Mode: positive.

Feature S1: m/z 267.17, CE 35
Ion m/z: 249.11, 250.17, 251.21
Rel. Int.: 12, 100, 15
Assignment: Ion formula probably C12H28O4P+. This spectrum alone may not be enough to confirm it. Observed at 15.4 min.

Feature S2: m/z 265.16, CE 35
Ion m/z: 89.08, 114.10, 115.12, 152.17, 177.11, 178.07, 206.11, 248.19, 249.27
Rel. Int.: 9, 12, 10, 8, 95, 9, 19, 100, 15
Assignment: Ion formula probably C14H21N2O3+. This spectrum alone may not be enough to confirm it. Observed at 15.7 min.

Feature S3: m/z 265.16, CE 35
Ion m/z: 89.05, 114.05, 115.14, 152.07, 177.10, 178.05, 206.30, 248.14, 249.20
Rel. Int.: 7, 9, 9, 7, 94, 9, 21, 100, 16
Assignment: Ion formula probably C14H21N2O3+. This spectrum alone may not be enough to confirm it. Observed at 15.8 min.

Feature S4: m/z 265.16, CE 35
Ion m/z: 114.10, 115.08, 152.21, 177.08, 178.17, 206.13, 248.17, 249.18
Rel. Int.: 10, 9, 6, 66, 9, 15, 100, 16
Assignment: Ion formula probably C14H21N2O3+. This spectrum alone may not be enough to confirm it. Observed at 16.5 min.

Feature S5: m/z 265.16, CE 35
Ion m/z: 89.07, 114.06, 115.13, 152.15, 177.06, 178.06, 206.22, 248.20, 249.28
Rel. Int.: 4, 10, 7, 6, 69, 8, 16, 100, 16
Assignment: Ion formula probably C14H21N2O3+. This spectrum alone may not be enough to confirm it. Observed at 16.5 min.

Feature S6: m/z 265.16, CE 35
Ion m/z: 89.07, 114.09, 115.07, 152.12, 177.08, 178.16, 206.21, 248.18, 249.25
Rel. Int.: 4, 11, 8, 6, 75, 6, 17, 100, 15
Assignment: Ion formula probably C14H21N2O3+. This spectrum alone may not be enough to confirm it. Observed at 16.5 min.

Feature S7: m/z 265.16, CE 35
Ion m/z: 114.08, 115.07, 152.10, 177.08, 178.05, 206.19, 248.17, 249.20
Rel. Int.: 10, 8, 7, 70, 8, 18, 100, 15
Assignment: Ion formula probably C14H21N2O3+. This spectrum alone may not be enough to confirm it. The spectrum may be mixed. Observed at 16.6 min.

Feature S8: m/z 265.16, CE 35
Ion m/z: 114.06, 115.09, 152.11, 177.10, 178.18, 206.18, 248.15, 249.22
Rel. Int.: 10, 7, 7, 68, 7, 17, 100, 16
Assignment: Ion formula probably C14H21N2O3+. This spectrum alone may not be enough to confirm it. Observed at 16.6 min.

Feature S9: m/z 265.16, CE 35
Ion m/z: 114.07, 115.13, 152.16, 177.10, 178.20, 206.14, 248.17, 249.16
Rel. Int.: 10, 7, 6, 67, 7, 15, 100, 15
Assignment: Ion formula probably C14H21N2O3+. This spectrum alone may not be enough to confirm it. Observed at 16.7 min.

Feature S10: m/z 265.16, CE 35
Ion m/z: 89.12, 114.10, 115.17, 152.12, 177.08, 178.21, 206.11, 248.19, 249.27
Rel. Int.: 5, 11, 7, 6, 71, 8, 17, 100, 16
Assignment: Ion formula probably C14H21N2O3+. This spectrum alone may not be enough to confirm it. Observed at 16.7 min.

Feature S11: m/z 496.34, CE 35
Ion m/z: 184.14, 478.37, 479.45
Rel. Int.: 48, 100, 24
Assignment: Ion formula probably C24H51NO7P+. This spectrum alone may not be enough to confirm it. Observed at 26.3 min.

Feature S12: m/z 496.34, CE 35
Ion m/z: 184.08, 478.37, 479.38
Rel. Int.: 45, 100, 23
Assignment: Ion formula probably C24H51NO7P+. This spectrum alone may not be enough to confirm it. Observed at 29.1 min.

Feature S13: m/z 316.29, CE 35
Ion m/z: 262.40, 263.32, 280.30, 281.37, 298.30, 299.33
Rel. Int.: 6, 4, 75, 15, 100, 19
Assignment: Ion formula probably C18H38NO3+. This spectrum alone may not be enough to confirm it. The spectrum may be mixed. Observed at 31.8 min.

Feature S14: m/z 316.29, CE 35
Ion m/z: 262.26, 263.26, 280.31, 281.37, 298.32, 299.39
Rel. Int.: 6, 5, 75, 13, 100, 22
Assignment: Ion formula probably C18H38NO3+. This spectrum alone may not be enough to confirm it. The spectrum may be mixed. Observed at 31.8 min.

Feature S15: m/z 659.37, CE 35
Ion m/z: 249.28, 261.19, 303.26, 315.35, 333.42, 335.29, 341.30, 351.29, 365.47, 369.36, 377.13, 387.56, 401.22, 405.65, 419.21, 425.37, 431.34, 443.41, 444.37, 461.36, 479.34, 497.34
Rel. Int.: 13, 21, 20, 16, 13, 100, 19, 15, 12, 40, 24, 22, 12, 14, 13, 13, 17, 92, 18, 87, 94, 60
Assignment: Ion formula probably C33H55O13+. This spectrum alone may not be enough to confirm it. Observed at 33.9 min.

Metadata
Source given for the study: Solanum melongena
MS platform: LTQ-FT (Thermo Fisher Scientific)
Sample: tissue: peel of fruit; organism: Solanum melongena; cultivar: Senryounigou
Project: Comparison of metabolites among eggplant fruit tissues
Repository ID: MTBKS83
